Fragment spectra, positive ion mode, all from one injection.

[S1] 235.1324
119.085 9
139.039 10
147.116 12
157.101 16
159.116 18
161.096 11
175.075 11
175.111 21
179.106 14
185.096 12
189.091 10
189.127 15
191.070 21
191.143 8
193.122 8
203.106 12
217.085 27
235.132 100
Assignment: C14H19O3+; most likely C14H18O3 as [M+H]+. No structure assigned. Likely class: Pyrans. Observed at 7.5 min.
Candidates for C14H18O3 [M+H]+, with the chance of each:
Phomenin B, CC=C(C)C=C(C)c1cc(OC)c(C)c(=O)o1: 0.28
CC=C(C)C=C(C)c1oc(=O)cc(OC)c1C: 0.14
CCC=C(C)C=Cc1cc(OC)c(C)c(=O)o1: 0.04
none of these: 0.54
Peak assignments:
119.085 C9H11+
139.039 C7H7O3+ loss of C7H12
157.101 C12H13+ loss of C2H6O3
159.116 C12H15+ loss of C2H4O3
161.096 C11H13O+ loss of C3H6O2
175.075 C11H11O2+ loss of C3H8O
175.111 C12H15O+ loss of C2H4O2
179.106 C11H15O2+ loss of C3H4O
185.096 C13H13O+ loss of CH6O2
189.091 C12H13O2+ loss of C2H6O
189.127 C13H17O+ loss of CH2O2
191.070 C11H11O3+ loss of C3H8
191.143 C13H19O+ loss of CO2
193.122 C12H17O2+ loss of C2H2O
203.106 C13H15O2+ loss of CH4O
235.132 C14H19O3+ (precursor)

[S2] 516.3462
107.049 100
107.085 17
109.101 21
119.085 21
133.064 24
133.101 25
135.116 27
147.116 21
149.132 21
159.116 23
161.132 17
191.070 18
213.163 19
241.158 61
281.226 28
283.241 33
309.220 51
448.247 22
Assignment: Candidate ion formulas, none certain: C34H46NO3+, score 0.61. Assuming C34H46NO3+: peaks explained: 309.220 C22H29O+, 283.241 C21H31+, 281.226 C21H29+, 241.158 C17H21O+, 213.163 C16H21+, 191.070 C11H11O3+, 161.132 C12H17+, 159.116 C12H15+, 149.132 C11H17+, 135.116 C10H15+, 133.064 C9H9O+, 119.085 C9H11+, 109.101 C8H13+, 107.085 C8H11+, 107.049 C7H7O+. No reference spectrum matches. Observed at 7.4 min.

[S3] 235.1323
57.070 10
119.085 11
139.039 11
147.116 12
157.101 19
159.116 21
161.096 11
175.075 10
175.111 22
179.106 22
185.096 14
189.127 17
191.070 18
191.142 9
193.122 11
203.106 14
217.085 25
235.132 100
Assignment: C14H19O3+; most likely C14H18O3 as [M+H]+. No structure assigned. Likely class: Pyrans. Observed at 7.1 min.
Candidates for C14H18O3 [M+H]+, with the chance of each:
Phomenin B, CC=C(C)C=C(C)c1cc(OC)c(C)c(=O)o1: 0.28
CC=C(C)C=C(C)c1oc(=O)cc(OC)c1C: 0.14
CCC=C(C)C=Cc1cc(OC)c(C)c(=O)o1: 0.04
none of these: 0.54
Peak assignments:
57.070 C4H9+
119.085 C9H11+
139.039 C7H7O3+ loss of C7H12
157.101 C12H13+ loss of C2H6O3
159.116 C12H15+ loss of C2H4O3
161.096 C11H13O+ loss of C3H6O2
175.075 C11H11O2+ loss of C3H8O
175.111 C12H15O+ loss of C2H4O2
179.106 C11H15O2+ loss of C3H4O
185.096 C13H13O+ loss of CH6O2
189.127 C13H17O+ loss of CH2O2
191.070 C11H11O3+ loss of C3H8
191.142 C13H19O+ loss of CO2
193.122 C12H17O2+ loss of C2H2O
203.106 C13H15O2+ loss of CH4O
235.132 C14H19O3+ (precursor)

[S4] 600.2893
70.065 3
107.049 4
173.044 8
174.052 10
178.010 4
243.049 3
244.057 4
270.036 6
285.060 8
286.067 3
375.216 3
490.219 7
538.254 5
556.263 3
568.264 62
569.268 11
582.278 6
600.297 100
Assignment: Precursor loses CH4O to 568.264. Candidate ion formulas, none certain: C31H42N3O9+, score 0.58. The first would be C31H41N3O9 as [M+H]+. Assuming C31H42N3O9+: fragments: 582.278 C31H40N3O8+, 568.264 C30H38N3O8+, 556.263 C29H38N3O8+, 538.254 C29H36N3O7+, 375.216 C22H31O5+, 285.060 C12H13O8+, 243.049 C10H11O7+, 173.044 C7H9O5+, 107.049 C7H7O+, 70.065 C4H8N+. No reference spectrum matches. Observed at 7.1 min.

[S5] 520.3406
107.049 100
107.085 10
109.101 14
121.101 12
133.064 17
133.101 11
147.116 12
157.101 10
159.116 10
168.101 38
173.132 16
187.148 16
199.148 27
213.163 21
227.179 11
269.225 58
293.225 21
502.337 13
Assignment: Candidate ion formulas, none certain: C33H46NO4+, score 0.83. Assuming C33H46NO4+: main product ions: 293.225 C22H29+, 269.225 C20H29+, 227.179 C17H23+, 213.163 C16H21+, 199.148 C15H19+, 187.148 C14H19+, 173.132 C13H17+, 168.101 C9H14NO2+, 159.116 C12H15+, 157.101 C12H13+, 133.064 C9H9O+, 109.101 C8H13+, 107.085 C8H11+, 107.049 C7H7O+. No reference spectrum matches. Observed at 7.3 min.

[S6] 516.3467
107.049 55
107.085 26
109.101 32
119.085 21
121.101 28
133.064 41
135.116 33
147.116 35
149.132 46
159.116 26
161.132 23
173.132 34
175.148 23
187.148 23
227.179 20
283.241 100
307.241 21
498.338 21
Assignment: Candidate ion formulas, none certain: C34H46NO3+, score 0.60. Assuming C34H46NO3+: fragments: 307.241 C23H31+, 283.241 C21H31+, 227.179 C17H23+, 187.148 C14H19+, 175.148 C13H19+, 173.132 C13H17+, 161.132 C12H17+, 159.116 C12H15+, 149.132 C11H17+, 135.116 C10H15+, 133.064 C9H9O+, 119.085 C9H11+, 109.101 C8H13+, 107.085 C8H11+, 107.049 C7H7O+. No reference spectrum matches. Observed at 7.3 min.

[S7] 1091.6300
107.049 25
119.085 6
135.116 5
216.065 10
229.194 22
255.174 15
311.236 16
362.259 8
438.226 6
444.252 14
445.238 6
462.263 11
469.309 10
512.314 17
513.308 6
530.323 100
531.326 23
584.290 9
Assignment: C68H87N2O10+; most likely C34H43NO5 as [2M+H]+. No structure assigned. This ion alone may not settle the call. Observed at 7.4 min.
Peak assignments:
107.049 C7H7O+
119.085 C9H11+
135.116 C10H15+
216.065 C12H10NO3+
229.194 C17H25+
255.174 C18H23O+
311.236 C22H31O+
438.226 C26H32NO5+
444.252 C29H34NO3+
462.263 C29H36NO4+
469.309 C33H41O2+
512.314 C34H42NO3+
513.308 C33H41N2O3+

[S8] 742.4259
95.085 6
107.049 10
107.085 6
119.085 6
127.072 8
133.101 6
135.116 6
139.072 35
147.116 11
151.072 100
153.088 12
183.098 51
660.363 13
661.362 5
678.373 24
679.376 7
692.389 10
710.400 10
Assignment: By mass alone: 135.116 C10H15+, 119.085 C9H11+, 107.085 C8H11+, 107.049 C7H7O+, 95.085 C7H11+. Candidate ion formulas, none certain: C43H61NNaO8+, score 0.11. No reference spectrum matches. Observed at 7.1 min.

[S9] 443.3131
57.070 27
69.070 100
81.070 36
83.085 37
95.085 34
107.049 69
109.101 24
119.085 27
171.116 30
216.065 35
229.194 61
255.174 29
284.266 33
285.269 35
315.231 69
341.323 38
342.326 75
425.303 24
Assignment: Ion formula probably C28H43O4+. This scan alone may not settle the call. Observed at 7.4 min.
Peak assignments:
57.070 C4H9+
69.070 C5H9+
81.070 C6H9+
83.085 C6H11+
95.085 C7H11+
107.049 C7H7O+
109.101 C8H13+
119.085 C9H11+
171.116 C13H15+
229.194 C17H25+
255.174 C18H23O+
315.231 C21H31O2+
342.326 C25H42+•
425.303 C28H41O3+ loss of H2O

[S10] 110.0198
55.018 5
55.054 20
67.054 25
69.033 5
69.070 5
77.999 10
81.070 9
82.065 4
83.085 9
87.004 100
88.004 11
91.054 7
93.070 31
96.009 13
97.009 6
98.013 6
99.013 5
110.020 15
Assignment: Likely magnesium adduct ion: MgC2H4N3O+. This scan alone may not settle the call. Observed at 7.4 min.

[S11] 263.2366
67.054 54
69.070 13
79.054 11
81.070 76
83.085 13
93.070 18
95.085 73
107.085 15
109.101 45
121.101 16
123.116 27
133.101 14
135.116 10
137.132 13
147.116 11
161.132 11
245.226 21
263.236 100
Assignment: Composition C18H31O+; not identified further. Likely class: Fatty Acyls. Observed at 7.2 min.
Peak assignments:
67.054 C5H7+
69.070 C5H9+
79.054 C6H7+
81.070 C6H9+
83.085 C6H11+
93.070 C7H9+
95.085 C7H11+
107.085 C8H11+
109.101 C8H13+
123.116 C9H15+
135.116 C10H15+
137.132 C10H17+
161.132 C12H17+
245.226 C18H29+ loss of H2O
263.236 C18H31O+ (precursor)

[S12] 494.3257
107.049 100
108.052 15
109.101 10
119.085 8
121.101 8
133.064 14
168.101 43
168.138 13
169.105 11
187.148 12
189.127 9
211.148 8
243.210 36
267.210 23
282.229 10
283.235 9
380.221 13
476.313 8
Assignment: C31H44NO4+; most likely C31H43NO4 as [M+H]+. No structure assigned. Observed at 7.4 min.
Peak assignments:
107.049 C7H7O+
109.101 C8H13+
119.085 C9H11+
133.064 C9H9O+
168.101 C9H14NO2+
168.138 C10H18NO+
187.148 C14H19+
189.127 C13H17O+
211.148 C16H19+
243.210 C18H27+
267.210 C20H27+
380.221 C24H30NO3+

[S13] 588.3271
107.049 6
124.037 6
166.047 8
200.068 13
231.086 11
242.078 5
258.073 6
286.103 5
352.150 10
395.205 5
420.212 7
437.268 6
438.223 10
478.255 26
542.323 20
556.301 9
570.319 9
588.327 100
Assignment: Precursor loses CH4O to 556.301, CH2O2 to 542.323. Candidate ion formulas, none certain: C29H51NO9P+, score 0.69; C31H46N3O8+, score 0.22. The first would be C29H50NO9P as [M+H]+. Assuming C29H51NO9P+: fragment formulas: 570.319 C29H49NO8P+, 556.301 C28H47NO8P+, 542.323 C28H49NO7P+, 478.255 C22H41NO8P+, 438.223 C19H37NO8P+, 437.268 C28H37O4+, 420.212 C19H35NO7P+, 352.150 C14H27NO7P+, 286.103 C9H21NO7P+, 258.073 C7H17NO7P+, 242.078 C7H17NO6P+, 231.086 C10H15O6+, 200.068 C5H15NO5P+, 107.049 C7H7O+. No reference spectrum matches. Observed at 7.1 min.

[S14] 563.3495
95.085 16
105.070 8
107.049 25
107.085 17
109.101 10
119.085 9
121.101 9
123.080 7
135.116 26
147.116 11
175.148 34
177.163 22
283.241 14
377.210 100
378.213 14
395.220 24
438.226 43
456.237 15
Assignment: By mass alone: 135.116 C10H15+, 123.080 C8H11O+, 119.085 C9H11+, 109.101 C8H13+, 107.085 C8H11+, 107.049 C7H7O+, 105.070 C8H9+, 95.085 C7H11+. No confident formula. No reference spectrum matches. Observed at 7.5 min.

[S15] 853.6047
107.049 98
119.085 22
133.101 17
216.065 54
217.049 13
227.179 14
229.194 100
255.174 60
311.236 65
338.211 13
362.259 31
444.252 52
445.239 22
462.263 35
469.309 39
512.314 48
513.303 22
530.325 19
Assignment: By mass alone: 119.085 C9H11+, 107.049 C7H7O+. No confident formula. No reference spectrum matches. Observed at 7.3 min.

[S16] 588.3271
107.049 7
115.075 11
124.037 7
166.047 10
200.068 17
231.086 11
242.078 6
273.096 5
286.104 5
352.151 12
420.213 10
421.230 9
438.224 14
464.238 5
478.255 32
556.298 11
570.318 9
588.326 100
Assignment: Precursor loses H2O to 570.318. Candidate ion formulas, none certain: C29H51NO9P+, score 0.78. The first would be C29H50NO9P as [M+H]+. Assuming C29H51NO9P+: fragment formulas: 570.318 C29H49NO8P+, 478.255 C22H41NO8P+, 438.224 C19H37NO8P+, 420.213 C19H35NO7P+, 352.151 C14H27NO7P+, 286.104 C9H21NO7P+, 242.078 C7H17NO6P+, 231.086 C10H15O6+, 200.068 C5H15NO5P+, 115.075 C6H11O2+, 107.049 C7H7O+. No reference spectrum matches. Observed at 7.3 min.

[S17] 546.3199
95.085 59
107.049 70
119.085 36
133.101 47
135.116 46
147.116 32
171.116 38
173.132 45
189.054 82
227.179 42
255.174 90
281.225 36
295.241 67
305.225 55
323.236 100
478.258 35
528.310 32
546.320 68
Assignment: Ion formula probably C34H44NO5+. Observed at 7.4 min.
Peak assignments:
95.085 C7H11+
107.049 C7H7O+
119.085 C9H11+
135.116 C10H15+
171.116 C13H15+
173.132 C13H17+
189.054 C11H9O3+
227.179 C17H23+
255.174 C18H23O+
281.225 C21H29+
295.241 C22H31+
305.225 C23H29+
323.236 C23H31O+
478.258 C29H36NO5+ loss of C5H8
528.310 C34H42NO4+ loss of H2O
546.320 C34H44NO5+ (precursor)

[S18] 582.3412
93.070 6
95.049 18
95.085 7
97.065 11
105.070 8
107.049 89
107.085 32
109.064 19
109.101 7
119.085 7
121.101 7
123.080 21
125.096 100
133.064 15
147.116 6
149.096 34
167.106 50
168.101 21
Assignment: Candidate ion formulas, none certain: C34H48NO7+, score 0.76. Assuming C34H48NO7+: peaks explained: 168.101 C9H14NO2+, 167.106 C10H15O2+, 149.096 C10H13O+, 133.064 C9H9O+, 125.096 C8H13O+, 123.080 C8H11O+, 119.085 C9H11+, 109.101 C8H13+, 109.064 C7H9O+, 107.085 C8H11+, 107.049 C7H7O+, 105.070 C8H9+, 97.065 C6H9O+, 95.085 C7H11+, 95.049 C6H7O+, 93.070 C7H9+. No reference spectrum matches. Observed at 7.2 min.

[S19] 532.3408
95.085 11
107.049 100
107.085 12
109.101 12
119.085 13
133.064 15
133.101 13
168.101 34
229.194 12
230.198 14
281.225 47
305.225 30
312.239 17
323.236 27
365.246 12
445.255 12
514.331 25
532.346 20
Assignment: Precursor loses H2O to 514.331. Candidate ion formulas, none certain: C34H46NO4+, score 0.89. Assuming C34H46NO4+: assigned ions: 514.331 C34H44NO3+, 365.246 C25H33O2+, 323.236 C23H31O+, 305.225 C23H29+, 281.225 C21H29+, 229.194 C17H25+, 168.101 C9H14NO2+, 133.064 C9H9O+, 119.085 C9H11+, 109.101 C8H13+, 107.085 C8H11+, 107.049 C7H7O+, 95.085 C7H11+. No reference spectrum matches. Observed at 7.1 min.

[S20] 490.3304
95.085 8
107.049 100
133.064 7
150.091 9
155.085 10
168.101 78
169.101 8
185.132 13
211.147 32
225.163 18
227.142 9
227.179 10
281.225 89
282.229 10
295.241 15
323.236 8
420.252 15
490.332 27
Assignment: Candidate ion formulas, none certain: C32H44NO3+, score 0.85. The first would be C32H43NO3 as [M+H]+. Assuming C32H44NO3+: main product ions: 420.252 C27H34NO3+, 323.236 C23H31O+, 295.241 C22H31+, 281.225 C21H29+, 227.179 C17H23+, 227.142 C16H19O+, 225.163 C17H21+, 211.147 C16H19+, 185.132 C14H17+, 169.101 C13H13+, 168.101 C9H14NO2+, 155.085 C12H11+, 150.091 C9H12NO+, 133.064 C9H9O+, 107.049 C7H7O+, 95.085 C7H11+. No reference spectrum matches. Observed at 7.3 min.

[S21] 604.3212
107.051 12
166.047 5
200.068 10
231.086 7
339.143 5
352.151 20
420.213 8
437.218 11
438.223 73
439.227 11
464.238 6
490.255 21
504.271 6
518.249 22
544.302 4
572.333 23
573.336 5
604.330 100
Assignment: Candidate ion formulas, none certain: C29H51NO10P+, score 0.52; C31H46N3O9+, score 0.38. The first would be C29H50NO10P as [M+H]+. Assuming C29H51NO10P+: fragments: 544.302 C27H47NO8P+, 518.249 C24H41NO9P+, 504.271 C24H43NO8P+, 490.255 C23H41NO8P+, 464.238 C21H39NO8P+, 438.223 C19H37NO8P+, 420.213 C19H35NO7P+, 352.151 C14H27NO7P+, 339.143 C17H23O7+, 231.086 C10H15O6+, 200.068 C5H15NO5P+. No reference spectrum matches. Observed at 7.1 min.

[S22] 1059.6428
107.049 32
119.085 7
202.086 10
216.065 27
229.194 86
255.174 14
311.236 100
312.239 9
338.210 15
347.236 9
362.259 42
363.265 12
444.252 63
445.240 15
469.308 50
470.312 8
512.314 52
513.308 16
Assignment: Ion formula probably C68H87N2O8+. This ion alone may not settle the call. Observed at 7.1 min.
Peak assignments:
107.049 C7H7O+
119.085 C9H11+
202.086 C12H12NO2+
216.065 C12H10NO3+
229.194 C17H25+
255.174 C18H23O+
311.236 C22H31O+
338.210 C22H28NO2+
347.236 C25H31O+
362.259 C26H34O+•
444.252 C29H34NO3+
445.240 C32H31NO+•
469.308 C33H41O2+
512.314 C34H42NO3+
513.308 C30H43NO6+•

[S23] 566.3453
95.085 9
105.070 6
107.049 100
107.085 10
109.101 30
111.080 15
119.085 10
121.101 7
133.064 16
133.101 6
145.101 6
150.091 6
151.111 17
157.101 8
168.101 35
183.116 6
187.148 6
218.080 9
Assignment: Ion formula probably C34H48NO6+. Observed at 7.4 min.
Peak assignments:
95.085 C7H11+
105.070 C8H9+
107.049 C7H7O+
107.085 C8H11+
109.101 C8H13+
111.080 C7H11O+
119.085 C9H11+
133.064 C9H9O+
145.101 C11H13+
150.091 C9H12NO+
151.111 C10H15O+
157.101 C12H13+
168.101 C9H14NO2+
183.116 C14H15+
187.148 C14H19+
218.080 C12H12NO3+

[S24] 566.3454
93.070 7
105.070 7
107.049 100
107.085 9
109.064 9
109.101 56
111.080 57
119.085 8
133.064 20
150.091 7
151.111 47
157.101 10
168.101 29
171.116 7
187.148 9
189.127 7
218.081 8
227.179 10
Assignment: Ion formula probably C34H48NO6+. Observed at 7.0 min.
Peak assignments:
93.070 C7H9+
105.070 C8H9+
107.049 C7H7O+
107.085 C8H11+
109.064 C7H9O+
109.101 C8H13+
111.080 C7H11O+
119.085 C9H11+
133.064 C9H9O+
150.091 C9H12NO+
151.111 C10H15O+
157.101 C12H13+
168.101 C9H14NO2+
171.116 C13H15+
187.148 C14H19+
189.127 C13H17O+
218.081 C12H12NO3+
227.179 C17H23+

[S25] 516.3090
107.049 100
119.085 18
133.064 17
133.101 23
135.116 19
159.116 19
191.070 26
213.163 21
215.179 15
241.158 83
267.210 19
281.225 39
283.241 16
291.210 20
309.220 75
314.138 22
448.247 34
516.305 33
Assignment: Precursor loses C5H8 to 448.247. Candidate ion formulas, none certain: C33H42NO4+, score 0.82; C25H46N3O6S+, score 0.16. Assuming C33H42NO4+: fragments: 448.247 C28H34NO4+, 314.138 C18H20NO4+, 309.220 C22H29O+, 291.210 C22H27+, 283.241 C21H31+, 281.225 C21H29+, 267.210 C20H27+, 241.158 C17H21O+, 215.179 C16H23+, 213.163 C16H21+, 191.070 C11H11O3+, 159.116 C12H15+, 135.116 C10H15+, 133.064 C9H9O+, 119.085 C9H11+, 107.049 C7H7O+. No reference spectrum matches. Observed at 7.4 min.

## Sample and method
Source: Alternaria
Instrument: Q Exactive
Study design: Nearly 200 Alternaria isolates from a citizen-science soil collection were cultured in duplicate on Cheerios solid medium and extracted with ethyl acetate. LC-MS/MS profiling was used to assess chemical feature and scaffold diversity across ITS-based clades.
Time: 3 weeks
Material: fungal culture extract
Extract: ethyl acetate
Method: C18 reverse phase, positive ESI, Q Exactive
Data set: Chemical and Genetic Fungal Diversity
MassIVE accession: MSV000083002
